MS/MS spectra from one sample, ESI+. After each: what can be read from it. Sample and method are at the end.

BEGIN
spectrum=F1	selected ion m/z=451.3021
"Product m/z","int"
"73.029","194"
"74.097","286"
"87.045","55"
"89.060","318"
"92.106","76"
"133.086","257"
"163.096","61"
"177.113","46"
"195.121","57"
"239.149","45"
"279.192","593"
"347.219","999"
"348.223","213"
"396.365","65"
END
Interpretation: By mass alone: 133.086 C6H13O3+, 89.060 C4H9O2+, 87.045 C4H7O2+, 74.097 C4H12N+, 73.029 C3H5O2+. Often a marker: 133.086 (polyethylene glycol unit), 89.060 (polyethylene glycol unit); isomers are possible. Elutes at 19.9 min.

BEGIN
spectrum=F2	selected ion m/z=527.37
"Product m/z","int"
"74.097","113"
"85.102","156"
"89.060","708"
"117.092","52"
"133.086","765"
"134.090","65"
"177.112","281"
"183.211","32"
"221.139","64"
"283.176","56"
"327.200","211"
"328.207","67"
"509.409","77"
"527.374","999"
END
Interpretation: By mass alone: 117.092 C6H13O2+, 89.060 C4H9O2+, 85.102 C6H13+, 74.097 C4H12N+. Often a marker: 89.060 (polyethylene glycol unit); isomers are possible. Elutes at 19.9 min.

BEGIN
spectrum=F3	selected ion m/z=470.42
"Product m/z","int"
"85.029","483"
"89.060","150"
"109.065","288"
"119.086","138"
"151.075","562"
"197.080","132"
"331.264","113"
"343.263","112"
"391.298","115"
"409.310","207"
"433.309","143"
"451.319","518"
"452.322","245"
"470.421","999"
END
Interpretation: By mass alone: 119.086 C9H11+, 109.065 C7H9O+, 89.060 C4H9O2+, 85.029 C4H5O2+. Often a marker: 89.060 (polyethylene glycol unit); isomers are possible. Elutes at 19.9 min.

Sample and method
Organism or sample type: Theonella swinhoei
Acquired on: Q Exactive
Preparation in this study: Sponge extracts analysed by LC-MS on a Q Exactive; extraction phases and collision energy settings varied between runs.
Title: Theonella swinhoei (white chemotype)
